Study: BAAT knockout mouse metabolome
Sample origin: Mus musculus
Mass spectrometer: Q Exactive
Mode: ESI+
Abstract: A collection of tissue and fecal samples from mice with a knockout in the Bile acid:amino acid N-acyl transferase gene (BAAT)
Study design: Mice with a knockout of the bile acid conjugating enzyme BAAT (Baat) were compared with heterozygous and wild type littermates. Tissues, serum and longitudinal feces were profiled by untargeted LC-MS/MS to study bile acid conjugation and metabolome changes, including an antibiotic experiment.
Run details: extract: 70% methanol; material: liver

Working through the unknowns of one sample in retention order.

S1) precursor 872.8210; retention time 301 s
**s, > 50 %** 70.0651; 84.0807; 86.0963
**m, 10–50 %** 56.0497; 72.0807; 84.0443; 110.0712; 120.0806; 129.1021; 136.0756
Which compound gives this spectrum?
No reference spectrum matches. No confident formula. Low-mass fragments fit 136.0756 C8H10NO+, 110.0712 C5H8N3+, 86.0963 C5H12N+, 84.0807 C5H10N+, 84.0443 C4H6NO+, 72.0807 C4H10N+, 70.0651 C4H8N+, 56.0497 C3H6N+.

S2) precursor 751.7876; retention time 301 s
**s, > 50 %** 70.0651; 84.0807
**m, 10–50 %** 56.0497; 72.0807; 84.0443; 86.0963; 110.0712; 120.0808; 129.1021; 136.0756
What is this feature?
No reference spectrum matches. No confident formula. Low-mass fragments fit 136.0756 C8H10NO+, 110.0712 C5H8N3+, 86.0963 C5H12N+, 84.0807 C5H10N+, 84.0443 C4H6NO+, 72.0807 C4H10N+, 70.0651 C4H8N+, 56.0497 C3H6N+.

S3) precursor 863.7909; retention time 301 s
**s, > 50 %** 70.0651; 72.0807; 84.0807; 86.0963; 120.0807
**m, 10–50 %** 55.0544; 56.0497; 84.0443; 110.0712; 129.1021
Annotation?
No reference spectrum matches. No confident formula. Low-mass fragments fit 110.0712 C5H8N3+, 86.0963 C5H12N+, 84.0807 C5H10N+, 84.0443 C4H6NO+, 72.0807 C4H10N+, 70.0651 C4H8N+, 56.0497 C3H6N+, 55.0544 C4H7+.

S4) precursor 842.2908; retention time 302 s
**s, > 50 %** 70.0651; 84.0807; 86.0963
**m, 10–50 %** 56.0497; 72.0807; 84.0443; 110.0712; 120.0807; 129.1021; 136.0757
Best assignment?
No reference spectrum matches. No confident formula. Low-mass fragments fit 136.0757 C8H10NO+, 110.0712 C5H8N3+, 86.0963 C5H12N+, 84.0807 C5H10N+, 84.0443 C4H6NO+, 72.0807 C4H10N+, 70.0651 C4H8N+, 56.0497 C3H6N+.

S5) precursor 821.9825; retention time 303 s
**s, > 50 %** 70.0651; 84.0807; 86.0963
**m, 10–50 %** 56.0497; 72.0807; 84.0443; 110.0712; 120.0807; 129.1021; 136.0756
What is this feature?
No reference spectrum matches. No confident formula. Low-mass fragments fit 136.0756 C8H10NO+, 110.0712 C5H8N3+, 86.0963 C5H12N+, 84.0807 C5H10N+, 84.0443 C4H6NO+, 72.0807 C4H10N+, 70.0651 C4H8N+, 56.0497 C3H6N+.

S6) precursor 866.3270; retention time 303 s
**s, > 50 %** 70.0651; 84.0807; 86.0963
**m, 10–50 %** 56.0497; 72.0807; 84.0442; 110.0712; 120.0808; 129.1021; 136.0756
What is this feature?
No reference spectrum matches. No confident formula. Low-mass fragments fit 136.0756 C8H10NO+, 110.0712 C5H8N3+, 86.0963 C5H12N+, 84.0807 C5H10N+, 84.0442 C4H6NO+, 72.0807 C4H10N+, 70.0651 C4H8N+, 56.0497 C3H6N+.

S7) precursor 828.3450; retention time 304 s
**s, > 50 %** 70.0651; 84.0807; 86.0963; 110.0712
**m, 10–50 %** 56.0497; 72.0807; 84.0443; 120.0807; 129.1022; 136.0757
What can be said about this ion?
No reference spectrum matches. No confident formula. Low-mass fragments fit 136.0757 C8H10NO+, 110.0712 C5H8N3+, 86.0963 C5H12N+, 84.0807 C5H10N+, 84.0443 C4H6NO+, 72.0807 C4H10N+, 70.0651 C4H8N+, 56.0497 C3H6N+.

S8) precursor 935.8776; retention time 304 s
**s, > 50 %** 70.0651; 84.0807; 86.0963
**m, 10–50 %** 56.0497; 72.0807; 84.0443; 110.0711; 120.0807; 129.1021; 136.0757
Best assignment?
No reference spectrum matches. No confident formula. Low-mass fragments fit 136.0757 C8H10NO+, 110.0711 C5H8N3+, 86.0963 C5H12N+, 84.0807 C5H10N+, 84.0443 C4H6NO+, 72.0807 C4H10N+, 70.0651 C4H8N+, 56.0497 C3H6N+.

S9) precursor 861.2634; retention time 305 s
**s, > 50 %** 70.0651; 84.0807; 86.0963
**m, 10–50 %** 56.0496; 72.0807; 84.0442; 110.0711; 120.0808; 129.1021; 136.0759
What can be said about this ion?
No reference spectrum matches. No confident formula. Low-mass fragments fit 136.0759 C8H10NO+, 110.0711 C5H8N3+, 86.0963 C5H12N+, 84.0807 C5H10N+, 84.0442 C4H6NO+, 72.0807 C4H10N+, 70.0651 C4H8N+, 56.0496 C3H6N+.

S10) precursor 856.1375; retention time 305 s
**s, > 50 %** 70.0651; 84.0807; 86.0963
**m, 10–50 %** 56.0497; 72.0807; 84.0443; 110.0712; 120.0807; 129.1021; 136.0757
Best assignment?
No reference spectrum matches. No confident formula. Low-mass fragments fit 136.0757 C8H10NO+, 110.0712 C5H8N3+, 86.0963 C5H12N+, 84.0807 C5H10N+, 84.0443 C4H6NO+, 72.0807 C4H10N+, 70.0651 C4H8N+, 56.0497 C3H6N+.

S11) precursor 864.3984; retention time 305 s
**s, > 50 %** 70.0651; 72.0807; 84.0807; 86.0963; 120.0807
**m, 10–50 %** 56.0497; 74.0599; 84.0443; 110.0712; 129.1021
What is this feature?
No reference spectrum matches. No confident formula. Low-mass fragments fit 110.0712 C5H8N3+, 86.0963 C5H12N+, 84.0807 C5H10N+, 84.0443 C4H6NO+, 74.0599 C3H8NO+, 72.0807 C4H10N+, 70.0651 C4H8N+, 56.0497 C3H6N+.

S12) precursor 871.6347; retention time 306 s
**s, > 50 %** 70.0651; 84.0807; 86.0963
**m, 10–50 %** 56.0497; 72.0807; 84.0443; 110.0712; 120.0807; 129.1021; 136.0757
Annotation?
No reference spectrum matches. No confident formula. Low-mass fragments fit 136.0757 C8H10NO+, 110.0712 C5H8N3+, 86.0963 C5H12N+, 84.0807 C5H10N+, 84.0443 C4H6NO+, 72.0807 C4H10N+, 70.0651 C4H8N+, 56.0497 C3H6N+.

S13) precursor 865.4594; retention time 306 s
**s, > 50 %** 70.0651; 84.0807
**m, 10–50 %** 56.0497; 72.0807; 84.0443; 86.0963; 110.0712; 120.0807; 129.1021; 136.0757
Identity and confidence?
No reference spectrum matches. No confident formula. Low-mass fragments fit 136.0757 C8H10NO+, 110.0712 C5H8N3+, 86.0963 C5H12N+, 84.0807 C5H10N+, 84.0443 C4H6NO+, 72.0807 C4H10N+, 70.0651 C4H8N+, 56.0497 C3H6N+.

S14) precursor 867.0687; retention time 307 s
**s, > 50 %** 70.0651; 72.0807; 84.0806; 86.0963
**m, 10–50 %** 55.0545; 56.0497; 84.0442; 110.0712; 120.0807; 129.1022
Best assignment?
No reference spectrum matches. No confident formula. Low-mass fragments fit 110.0712 C5H8N3+, 86.0963 C5H12N+, 84.0806 C5H10N+, 84.0442 C4H6NO+, 72.0807 C4H10N+, 70.0651 C4H8N+, 56.0497 C3H6N+, 55.0545 C4H7+.

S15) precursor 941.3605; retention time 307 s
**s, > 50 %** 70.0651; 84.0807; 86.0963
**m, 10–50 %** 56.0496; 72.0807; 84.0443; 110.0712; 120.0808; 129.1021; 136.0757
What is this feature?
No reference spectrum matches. No confident formula. Low-mass fragments fit 136.0757 C8H10NO+, 110.0712 C5H8N3+, 86.0963 C5H12N+, 84.0807 C5H10N+, 84.0443 C4H6NO+, 72.0807 C4H10N+, 70.0651 C4H8N+, 56.0496 C3H6N+.

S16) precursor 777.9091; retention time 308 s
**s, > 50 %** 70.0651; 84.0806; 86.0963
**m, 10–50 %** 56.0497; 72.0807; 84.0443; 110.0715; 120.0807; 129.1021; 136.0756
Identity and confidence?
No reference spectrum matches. No confident formula. Low-mass fragments fit 136.0756 C8H10NO+, 110.0715 C5H8N3+, 86.0963 C5H12N+, 84.0806 C5H10N+, 84.0443 C4H6NO+, 72.0807 C4H10N+, 70.0651 C4H8N+, 56.0497 C3H6N+.

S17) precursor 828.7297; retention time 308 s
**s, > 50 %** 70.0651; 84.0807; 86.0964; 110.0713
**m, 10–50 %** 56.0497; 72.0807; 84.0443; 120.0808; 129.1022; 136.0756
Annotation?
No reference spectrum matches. No confident formula. Low-mass fragments fit 136.0756 C8H10NO+, 110.0713 C5H8N3+, 86.0964 C5H12N+, 84.0807 C5H10N+, 84.0443 C4H6NO+, 72.0807 C4H10N+, 70.0651 C4H8N+, 56.0497 C3H6N+.

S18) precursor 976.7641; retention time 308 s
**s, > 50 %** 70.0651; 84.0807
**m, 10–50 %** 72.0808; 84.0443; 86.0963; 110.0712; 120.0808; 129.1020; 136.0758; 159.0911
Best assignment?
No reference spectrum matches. No confident formula. Low-mass fragments fit 159.0911 C10H11N2+, 136.0758 C8H10NO+, 110.0712 C5H8N3+, 86.0963 C5H12N+, 84.0807 C5H10N+, 84.0443 C4H6NO+, 72.0808 C4H10N+, 70.0651 C4H8N+.

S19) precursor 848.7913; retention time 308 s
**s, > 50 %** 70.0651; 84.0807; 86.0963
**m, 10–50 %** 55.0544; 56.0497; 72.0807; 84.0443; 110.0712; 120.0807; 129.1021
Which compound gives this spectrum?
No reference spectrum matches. No confident formula. Low-mass fragments fit 110.0712 C5H8N3+, 86.0963 C5H12N+, 84.0807 C5H10N+, 84.0443 C4H6NO+, 72.0807 C4H10N+, 70.0651 C4H8N+, 56.0497 C3H6N+, 55.0544 C4H7+.

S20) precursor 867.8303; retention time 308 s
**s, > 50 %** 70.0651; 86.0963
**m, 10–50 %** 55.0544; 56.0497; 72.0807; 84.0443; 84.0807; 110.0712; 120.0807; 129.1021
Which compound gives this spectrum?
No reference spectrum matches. No confident formula. Low-mass fragments fit 110.0712 C5H8N3+, 86.0963 C5H12N+, 84.0807 C5H10N+, 84.0443 C4H6NO+, 72.0807 C4H10N+, 70.0651 C4H8N+, 56.0497 C3H6N+, 55.0544 C4H7+.

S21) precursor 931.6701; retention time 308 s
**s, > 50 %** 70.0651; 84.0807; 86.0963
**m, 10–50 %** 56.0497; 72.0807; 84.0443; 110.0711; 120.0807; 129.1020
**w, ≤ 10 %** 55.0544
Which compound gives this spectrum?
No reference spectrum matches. No confident formula. Low-mass fragments fit 110.0711 C5H8N3+, 86.0963 C5H12N+, 84.0807 C5H10N+, 84.0443 C4H6NO+, 72.0807 C4H10N+, 70.0651 C4H8N+, 56.0497 C3H6N+, 55.0544 C4H7+.

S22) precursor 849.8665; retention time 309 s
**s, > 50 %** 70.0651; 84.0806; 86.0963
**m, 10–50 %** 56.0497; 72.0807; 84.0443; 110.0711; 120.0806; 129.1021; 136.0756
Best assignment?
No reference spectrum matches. No confident formula. Low-mass fragments fit 136.0756 C8H10NO+, 110.0711 C5H8N3+, 86.0963 C5H12N+, 84.0806 C5H10N+, 84.0443 C4H6NO+, 72.0807 C4H10N+, 70.0651 C4H8N+, 56.0497 C3H6N+.

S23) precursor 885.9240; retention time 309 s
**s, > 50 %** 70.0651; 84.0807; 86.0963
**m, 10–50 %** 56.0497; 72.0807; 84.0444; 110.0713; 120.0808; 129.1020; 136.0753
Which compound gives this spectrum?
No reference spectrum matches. No confident formula. Low-mass fragments fit 136.0753 C8H10NO+, 110.0713 C5H8N3+, 86.0963 C5H12N+, 84.0807 C5H10N+, 84.0444 C4H6NO+, 72.0807 C4H10N+, 70.0651 C4H8N+, 56.0497 C3H6N+.

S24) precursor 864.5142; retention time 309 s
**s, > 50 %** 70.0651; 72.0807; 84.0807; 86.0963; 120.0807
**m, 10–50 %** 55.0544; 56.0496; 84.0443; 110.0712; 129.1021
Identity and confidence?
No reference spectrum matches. No confident formula. Low-mass fragments fit 110.0712 C5H8N3+, 86.0963 C5H12N+, 84.0807 C5H10N+, 84.0443 C4H6NO+, 72.0807 C4H10N+, 70.0651 C4H8N+, 56.0496 C3H6N+, 55.0544 C4H7+.

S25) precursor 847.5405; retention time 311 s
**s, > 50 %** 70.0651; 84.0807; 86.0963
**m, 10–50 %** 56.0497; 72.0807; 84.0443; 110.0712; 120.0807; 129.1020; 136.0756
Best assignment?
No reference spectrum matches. No confident formula. Low-mass fragments fit 136.0756 C8H10NO+, 110.0712 C5H8N3+, 86.0963 C5H12N+, 84.0807 C5H10N+, 84.0443 C4H6NO+, 72.0807 C4H10N+, 70.0651 C4H8N+, 56.0497 C3H6N+.

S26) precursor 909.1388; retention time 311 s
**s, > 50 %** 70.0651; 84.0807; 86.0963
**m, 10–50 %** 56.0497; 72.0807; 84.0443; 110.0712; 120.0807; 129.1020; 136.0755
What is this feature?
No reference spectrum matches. No confident formula. Low-mass fragments fit 136.0755 C8H10NO+, 110.0712 C5H8N3+, 86.0963 C5H12N+, 84.0807 C5H10N+, 84.0443 C4H6NO+, 72.0807 C4H10N+, 70.0651 C4H8N+, 56.0497 C3H6N+.

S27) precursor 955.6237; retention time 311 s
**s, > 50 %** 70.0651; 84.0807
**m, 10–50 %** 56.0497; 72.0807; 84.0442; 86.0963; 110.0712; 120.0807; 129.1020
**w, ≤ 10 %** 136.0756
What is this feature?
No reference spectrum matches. No confident formula. Low-mass fragments fit 136.0756 C8H10NO+, 110.0712 C5H8N3+, 86.0963 C5H12N+, 84.0807 C5H10N+, 84.0442 C4H6NO+, 72.0807 C4H10N+, 70.0651 C4H8N+, 56.0497 C3H6N+.

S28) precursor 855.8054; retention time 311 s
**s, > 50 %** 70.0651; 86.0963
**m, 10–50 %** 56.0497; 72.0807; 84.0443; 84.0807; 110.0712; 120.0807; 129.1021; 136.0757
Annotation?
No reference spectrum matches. No confident formula. Low-mass fragments fit 136.0757 C8H10NO+, 110.0712 C5H8N3+, 86.0963 C5H12N+, 84.0807 C5H10N+, 84.0443 C4H6NO+, 72.0807 C4H10N+, 70.0651 C4H8N+, 56.0497 C3H6N+.

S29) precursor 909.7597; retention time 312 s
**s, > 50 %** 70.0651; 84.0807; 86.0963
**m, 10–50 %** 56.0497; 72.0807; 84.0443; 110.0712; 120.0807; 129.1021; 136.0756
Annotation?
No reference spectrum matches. No confident formula. Low-mass fragments fit 136.0756 C8H10NO+, 110.0712 C5H8N3+, 86.0963 C5H12N+, 84.0807 C5H10N+, 84.0443 C4H6NO+, 72.0807 C4H10N+, 70.0651 C4H8N+, 56.0497 C3H6N+.

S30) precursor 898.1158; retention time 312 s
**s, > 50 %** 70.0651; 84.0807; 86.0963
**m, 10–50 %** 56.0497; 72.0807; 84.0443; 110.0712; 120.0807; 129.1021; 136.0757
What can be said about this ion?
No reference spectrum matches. No confident formula. Low-mass fragments fit 136.0757 C8H10NO+, 110.0712 C5H8N3+, 86.0963 C5H12N+, 84.0807 C5H10N+, 84.0443 C4H6NO+, 72.0807 C4H10N+, 70.0651 C4H8N+, 56.0497 C3H6N+.

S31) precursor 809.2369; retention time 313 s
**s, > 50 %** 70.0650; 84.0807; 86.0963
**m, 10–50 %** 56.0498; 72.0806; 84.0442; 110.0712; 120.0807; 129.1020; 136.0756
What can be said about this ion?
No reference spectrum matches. No confident formula. Low-mass fragments fit 136.0756 C8H10NO+, 110.0712 C5H8N3+, 86.0963 C5H12N+, 84.0807 C5H10N+, 84.0442 C4H6NO+, 72.0806 C4H10N+, 70.0650 C4H8N+, 56.0498 C3H6N+.

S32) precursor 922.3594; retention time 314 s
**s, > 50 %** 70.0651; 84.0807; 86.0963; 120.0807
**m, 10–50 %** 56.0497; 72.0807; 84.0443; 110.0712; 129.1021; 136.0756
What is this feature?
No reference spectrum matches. No confident formula. Low-mass fragments fit 136.0756 C8H10NO+, 110.0712 C5H8N3+, 86.0963 C5H12N+, 84.0807 C5H10N+, 84.0443 C4H6NO+, 72.0807 C4H10N+, 70.0651 C4H8N+, 56.0497 C3H6N+.

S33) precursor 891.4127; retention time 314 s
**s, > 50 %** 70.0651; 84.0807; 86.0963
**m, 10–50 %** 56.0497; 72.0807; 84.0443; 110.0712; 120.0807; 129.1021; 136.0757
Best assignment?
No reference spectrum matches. No confident formula. Low-mass fragments fit 136.0757 C8H10NO+, 110.0712 C5H8N3+, 86.0963 C5H12N+, 84.0807 C5H10N+, 84.0443 C4H6NO+, 72.0807 C4H10N+, 70.0651 C4H8N+, 56.0497 C3H6N+.

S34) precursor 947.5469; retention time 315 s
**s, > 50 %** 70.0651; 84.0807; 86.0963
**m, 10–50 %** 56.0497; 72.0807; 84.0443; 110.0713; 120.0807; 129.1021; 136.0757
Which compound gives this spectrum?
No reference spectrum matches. No confident formula. Low-mass fragments fit 136.0757 C8H10NO+, 110.0713 C5H8N3+, 86.0963 C5H12N+, 84.0807 C5H10N+, 84.0443 C4H6NO+, 72.0807 C4H10N+, 70.0651 C4H8N+, 56.0497 C3H6N+.
